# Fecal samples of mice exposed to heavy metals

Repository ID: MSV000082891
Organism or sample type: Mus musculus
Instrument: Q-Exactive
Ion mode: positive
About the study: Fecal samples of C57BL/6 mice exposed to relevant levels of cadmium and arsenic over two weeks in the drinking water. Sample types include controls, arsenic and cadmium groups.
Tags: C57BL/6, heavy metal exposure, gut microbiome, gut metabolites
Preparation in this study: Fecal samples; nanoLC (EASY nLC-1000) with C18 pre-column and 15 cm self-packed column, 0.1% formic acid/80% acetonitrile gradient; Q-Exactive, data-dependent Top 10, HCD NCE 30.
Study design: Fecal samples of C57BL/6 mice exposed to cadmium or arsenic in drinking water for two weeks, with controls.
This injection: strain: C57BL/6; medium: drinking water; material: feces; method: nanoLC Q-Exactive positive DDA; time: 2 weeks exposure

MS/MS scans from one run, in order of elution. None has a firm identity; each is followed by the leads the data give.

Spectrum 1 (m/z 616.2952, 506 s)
(70.0660 m/z, 999) [C4H8N+]
(86.0972 m/z, 309) [C5H12N+]
(143.1184 m/z, 76) [C7H15N2O+]
(172.0721 m/z, 335) [C6H10N3O3+]
(183.1134 m/z, 75) [C9H15N2O2+]
(198.0881 m/z, 93) [C8H12N3O3+]
(217.1189 m/z, 878) [C9H17N2O4+]
(231.0980 m/z, 699) [C9H15N2O5+]
(252.0621 m/z, 73) [C10H10N3O5+]
(255.1095 m/z, 384)
(269.0891 m/z, 94)
(270.0727 m/z, 166) [C10H12N3O6+]
(273.1201 m/z, 159)
(284.1611 m/z, 78) [C13H22N3O4+]
(287.0995 m/z, 596)
(340.1989 m/z, 270)
(358.2094 m/z, 130)
(368.1940 m/z, 89)
Assignment: Likely formula C25H41N7O11 ([M+H]+, ion C25H42N7O11+). A better scan would help confirm this. Confidence 0.76.

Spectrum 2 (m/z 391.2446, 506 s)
(70.0659 m/z, 406) [C4H8N+]
(72.0815 m/z, 680) [C4H10N+]
(74.0608 m/z, 932) [C3H8NO+]
(84.0814 m/z, 284) [C5H10N+]
(110.0717 m/z, 999)
(116.0710 m/z, 172) [C5H10NO2+]
(126.0553 m/z, 187) [C6H8NO2+]
(130.0865 m/z, 369) [C6H12NO2+]
(149.0236 m/z, 193) [C8H5O3+]
(173.1287 m/z, 558) [C8H17N2O2+]
(209.0924 m/z, 327) [C10H13N2O3+]
(225.0986 m/z, 289) [C8H17O7+]
(227.1029 m/z, 351)
(235.1192 m/z, 256) [C10H19O6+]
(243.1091 m/z, 445)
(280.1661 m/z, 346)
(340.1621 m/z, 215)
(391.2445 m/z, 472) [C18H35N2O7+ precursor]
Assignment: Likely formula C18H34N2O7 ([M+H]+, ion C18H35N2O7+). A better scan would help confirm this. Confidence 0.87.

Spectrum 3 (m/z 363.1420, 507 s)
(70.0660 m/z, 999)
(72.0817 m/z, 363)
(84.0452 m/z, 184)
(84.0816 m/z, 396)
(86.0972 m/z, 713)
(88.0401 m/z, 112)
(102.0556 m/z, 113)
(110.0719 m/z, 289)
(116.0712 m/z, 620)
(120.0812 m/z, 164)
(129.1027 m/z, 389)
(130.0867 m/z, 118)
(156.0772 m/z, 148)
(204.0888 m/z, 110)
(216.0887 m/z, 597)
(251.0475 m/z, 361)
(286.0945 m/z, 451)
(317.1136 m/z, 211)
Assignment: Tentative formulas, best first: C15H19N6O5+ 0.21. By mass alone: 156.0772 C6H10N3O2+, 129.1027 C6H13N2O+, 120.0812 C8H10N+, 116.0712 C5H10NO2+, 110.0719 C5H8N3+, 102.0556 C4H8NO2+, 88.0401 C3H6NO2+, 86.0972 C5H12N+, 84.0816 C5H10N+, 84.0452 C4H6NO+, 72.0817 C4H10N+, 70.0660 C4H8N+.

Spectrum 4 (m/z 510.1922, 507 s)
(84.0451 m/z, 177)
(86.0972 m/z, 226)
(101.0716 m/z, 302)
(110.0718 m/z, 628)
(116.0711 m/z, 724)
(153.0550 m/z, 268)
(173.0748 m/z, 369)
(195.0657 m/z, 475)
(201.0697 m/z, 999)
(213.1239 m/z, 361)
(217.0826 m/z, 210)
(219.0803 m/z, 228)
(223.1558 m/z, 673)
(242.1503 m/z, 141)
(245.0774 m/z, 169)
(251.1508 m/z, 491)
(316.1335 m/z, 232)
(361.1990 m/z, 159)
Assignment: Best ion formula, uncertain: C22H29N4O10+. What was isolated is the M+1 isotope of that ion. Confidence 0.73.

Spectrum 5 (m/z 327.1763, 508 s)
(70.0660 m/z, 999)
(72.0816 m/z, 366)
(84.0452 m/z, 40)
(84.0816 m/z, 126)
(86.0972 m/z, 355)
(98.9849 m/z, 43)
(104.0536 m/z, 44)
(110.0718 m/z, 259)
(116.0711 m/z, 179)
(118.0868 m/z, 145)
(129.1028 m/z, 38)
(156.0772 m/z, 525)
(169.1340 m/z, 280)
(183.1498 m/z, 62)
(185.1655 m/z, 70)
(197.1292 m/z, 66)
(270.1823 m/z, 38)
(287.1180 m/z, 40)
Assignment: By mass alone: 156.0772 C6H10N3O2+, 118.0868 C5H12NO2+, 116.0711 C5H10NO2+, 110.0718 C5H8N3+, 86.0972 C5H12N+, 84.0816 C5H10N+, 72.0816 C4H10N+, 70.0660 C4H8N+.

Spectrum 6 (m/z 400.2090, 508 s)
(70.0660 m/z, 316) [C4H8N+]
(72.0816 m/z, 138) [C4H10N+]
(84.0452 m/z, 55) [C4H6NO+]
(84.0816 m/z, 85) [C5H10N+]
(86.0971 m/z, 389) [C5H12N+]
(110.0718 m/z, 100) [C5H8N3+]
(112.0874 m/z, 44) [C5H10N3+]
(116.0711 m/z, 147) [C5H10NO2+]
(129.1027 m/z, 86) [C6H13N2O+]
(156.0771 m/z, 67) [C6H10N3O2+]
(158.0927 m/z, 103) [C6H12N3O2+]
(172.0721 m/z, 52) [C6H10N3O3+]
(175.1196 m/z, 57)
(257.1619 m/z, 53)
(354.2032 m/z, 232) [C17H28N3O5+ (CH2O2 lost)]
(382.1966 m/z, 42)
(383.2016 m/z, 56)
(400.2090 m/z, 999) [C18H30N3O7+ precursor]
Assignment: Best ion formula, uncertain: C18H30N3O7+. This ion alone may not settle the call. Confidence 0.74.

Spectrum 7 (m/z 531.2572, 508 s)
(70.0660 m/z, 435) [C4H8N+]
(72.0816 m/z, 207) [C4H10N+]
(84.0816 m/z, 298) [C5H10N+]
(86.0972 m/z, 367) [C5H12N+]
(110.0719 m/z, 113) [C5H8N3+]
(116.0711 m/z, 153) [C5H10NO2+]
(126.0555 m/z, 93) [C6H8NO2+]
(129.1027 m/z, 999) [C6H13N2O+]
(147.0769 m/z, 127) [C5H11N2O3+]
(159.0921 m/z, 247) [C10H11N2+]
(170.0605 m/z, 241) [C11H8NO+]
(187.1082 m/z, 130) [C8H15N2O3+]
(198.1243 m/z, 129) [C9H16N3O2+]
(213.1240 m/z, 346) [C10H17N2O3+]
(216.1348 m/z, 351) [C9H18N3O3+]
(217.0826 m/z, 213) [C8H13N2O5+]
(299.1033 m/z, 118) [C16H15N2O4+]
(310.1772 m/z, 318) [C15H24N3O4+]
Assignment: Best ion formula, uncertain: C25H35N6O7+. Confidence 0.51.
Possible structures for C25H34N6O7 [M+H]+ (probability): 13% NCCCCC1NC(=O)C(CO)NC(=O)C(CCC(=O)O)NC(=O)C(Cc2c[nH]c3ccccc23)NC1=O (in silico); 87% something else

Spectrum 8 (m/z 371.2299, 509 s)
(70.0660 m/z, 540) [C4H8N+]
(72.0816 m/z, 123) [C4H10N+]
(73.0476 m/z, 83)
(74.0068 m/z, 66)
(74.0609 m/z, 71) [C3H8NO+]
(84.0452 m/z, 55) [C4H6NO+]
(84.0816 m/z, 101) [C5H10N+]
(86.0972 m/z, 317) [C5H12N+]
(87.0560 m/z, 65) [C3H7N2O+]
(91.0581 m/z, 94)
(110.0719 m/z, 79) [C5H8N3+]
(116.0711 m/z, 97) [C5H10NO2+]
(129.1027 m/z, 163) [C6H13N2O+]
(132.1023 m/z, 65) [C6H14NO2+]
(156.0772 m/z, 62) [C6H10N3O2+]
(215.1395 m/z, 999) [C10H19N2O3+]
(285.0107 m/z, 101)
(325.0681 m/z, 45)
Assignment: Likely formula C17H30N4O5 ([M+H]+, ion C17H31N4O5+). A better scan would help confirm this. Confidence 0.89.

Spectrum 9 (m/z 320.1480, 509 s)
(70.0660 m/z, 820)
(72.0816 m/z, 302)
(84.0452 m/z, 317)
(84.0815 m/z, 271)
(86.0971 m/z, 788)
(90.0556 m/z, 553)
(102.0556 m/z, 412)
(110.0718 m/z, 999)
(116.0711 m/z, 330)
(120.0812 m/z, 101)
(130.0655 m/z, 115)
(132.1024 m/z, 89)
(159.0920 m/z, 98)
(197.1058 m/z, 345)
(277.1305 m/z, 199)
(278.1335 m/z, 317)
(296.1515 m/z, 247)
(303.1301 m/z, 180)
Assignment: By mass alone: 159.0920 C10H11N2+, 130.0655 C9H8N+, 120.0812 C8H10N+, 116.0711 C5H10NO2+, 110.0718 C5H8N3+, 102.0556 C4H8NO2+, 90.0556 C3H8NO2+, 86.0971 C5H12N+, 84.0815 C5H10N+, 84.0452 C4H6NO+, 72.0816 C4H10N+, 70.0660 C4H8N+.

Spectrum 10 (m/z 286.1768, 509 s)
(69.0707 m/z, 12)
(70.0660 m/z, 228) [C4H8N+]
(72.0817 m/z, 54) [C4H10N+]
(84.0452 m/z, 19)
(84.0816 m/z, 96) [C5H10N+]
(86.0972 m/z, 193) [C5H12N+]
(88.0400 m/z, 12)
(110.0719 m/z, 35)
(116.0711 m/z, 999) [C5H10NO2+]
(116.1034 m/z, 13)
(117.0747 m/z, 14)
(120.0814 m/z, 22)
(129.1026 m/z, 29)
(130.0868 m/z, 17)
(143.1183 m/z, 398) [C7H15N2O+]
(156.0771 m/z, 13)
(171.1133 m/z, 58) [C8H15N2O2+]
(270.1703 m/z, 15)
Assignment: Tentatively Ala-Val-Pro, CC(N)C(=O)NC(C(=O)N1CCCC1C(=O)O)C(C)C or a related isomer (C13H23N3O4, [M+H]+). Class: Carboxylic acids and derivatives. Confidence 0.51.
Possible structures for C13H23N3O4 [M+H]+ (probability): 51% Ala-Val-Pro, CC(N)C(=O)NC(C(=O)N1CCCC1C(=O)O)C(C)C; 4% Val-Ala-Pro, CC(NC(=O)C(N)C(C)C)C(=O)N1CCCC1C(=O)O; 4% CC(C)CC(N)C(=O)NCC(=O)N1CCCC1C(=O)O; 41% something else

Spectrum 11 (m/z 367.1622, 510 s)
(70.0660 m/z, 505) [C4H8N+]
(72.0817 m/z, 203) [C4H10N+]
(84.0452 m/z, 116) [C4H6NO+]
(84.0816 m/z, 399) [C5H10N+]
(86.0972 m/z, 529) [C5H12N+]
(110.0718 m/z, 127) [C5H8N3+]
(116.0712 m/z, 256) [C5H10NO2+]
(120.0813 m/z, 87) [C8H10N+]
(129.1027 m/z, 124) [C6H13N2O+]
(130.0867 m/z, 174) [C6H12NO2+]
(136.0761 m/z, 129) [C8H10NO+]
(197.1291 m/z, 89) [C10H17N2O2+]
(201.1241 m/z, 111) [C9H17N2O3+]
(215.1397 m/z, 94) [C10H19N2O3+]
(238.1442 m/z, 100) [C13H20NO3+]
(281.1504 m/z, 999) [C14H21N2O4+ (C2H2N2O2 lost)]
(308.1073 m/z, 96)
(350.1363 m/z, 235) [C16H20N3O6+ (NH3 lost)]
Assignment: Best ion formula, uncertain: C16H23N4O6+. Confidence 0.81.

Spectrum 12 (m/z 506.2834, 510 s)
(70.0660 m/z, 400) [C4H8N+]
(72.0816 m/z, 316) [C4H10N+]
(84.0815 m/z, 79) [C5H10N+]
(86.0971 m/z, 203) [C5H12N+]
(116.0711 m/z, 94) [C5H10NO2+]
(120.0661 m/z, 93) [C4H10NO3+]
(136.0760 m/z, 73) [C8H10NO+]
(149.0747 m/z, 147)
(159.1131 m/z, 540) [C7H15N2O2+]
(173.1289 m/z, 686) [C8H17N2O2+]
(187.1081 m/z, 674) [C8H15N2O3+]
(188.1118 m/z, 70)
(201.1239 m/z, 630) [C9H17N2O3+]
(219.1342 m/z, 111) [C9H19N2O4+]
(270.1454 m/z, 999) [C12H20N3O4+]
(288.1560 m/z, 460) [C12H22N3O5+]
(341.2194 m/z, 109)
(369.2139 m/z, 90)
Assignment: Likely formula C21H39N5O9 ([M+H]+, ion C21H40N5O9+). Confidence 0.82.

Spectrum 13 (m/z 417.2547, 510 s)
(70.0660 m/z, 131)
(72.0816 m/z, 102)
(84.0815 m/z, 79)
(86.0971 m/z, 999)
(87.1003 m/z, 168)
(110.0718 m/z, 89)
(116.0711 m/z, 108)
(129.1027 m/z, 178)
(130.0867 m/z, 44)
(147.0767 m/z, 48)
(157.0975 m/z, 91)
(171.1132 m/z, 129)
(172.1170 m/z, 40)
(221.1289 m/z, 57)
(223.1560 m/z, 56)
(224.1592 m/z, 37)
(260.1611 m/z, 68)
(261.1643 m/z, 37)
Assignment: Best ion formula, uncertain: C18H34N5O6+. What was isolated is the M+1 isotope of that ion. Confidence 0.81.

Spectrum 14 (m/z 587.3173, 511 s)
(70.0660 m/z, 652) [C4H8N+]
(72.0817 m/z, 233) [C4H10N+]
(84.0452 m/z, 126) [C4H6NO+]
(84.0816 m/z, 145) [C5H10N+]
(86.0972 m/z, 999) [C5H12N+]
(87.0561 m/z, 206) [C3H7N2O+]
(102.0556 m/z, 137) [C4H8NO2+]
(110.0719 m/z, 114) [C5H8N3+]
(116.0712 m/z, 179) [C5H10NO2+]
(129.1027 m/z, 127) [C6H13N2O+]
(143.1183 m/z, 183) [C7H15N2O+]
(171.1133 m/z, 288) [C8H15N2O2+]
(172.0720 m/z, 145) [C6H10N3O3+]
(187.1084 m/z, 160) [C8H15N2O3+]
(229.0936 m/z, 188)
(269.0888 m/z, 324)
(354.1779 m/z, 252)
(382.1726 m/z, 138)
Assignment: Best ion formula, uncertain: C24H43N8O9+. A better scan would help confirm this. Confidence 0.63.

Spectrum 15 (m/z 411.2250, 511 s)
(70.0660 m/z, 999) [C4H8N+]
(72.0817 m/z, 95) [C4H10N+]
(84.0816 m/z, 100) [C5H10N+]
(86.0972 m/z, 154) [C5H12N+]
(110.0719 m/z, 75) [C5H8N3+]
(116.0712 m/z, 200) [C5H10NO2+]
(120.0813 m/z, 82) [C8H10N+]
(136.0762 m/z, 60) [C8H10NO+]
(156.0772 m/z, 59) [C6H10N3O2+]
(178.0327 m/z, 177)
(213.1240 m/z, 180) [C10H17N2O3+]
(215.1397 m/z, 57) [C10H19N2O3+]
(220.1086 m/z, 71) [C11H14N3O2+]
(251.0491 m/z, 49)
(283.0391 m/z, 100)
(345.1566 m/z, 64) [C17H21N4O4+ (C2H10O2 lost)]
(376.1989 m/z, 55)
(394.0715 m/z, 94)
Assignment: Likely formula C19H30N4O6 ([M+H]+, ion C19H31N4O6+). Confidence 0.76.
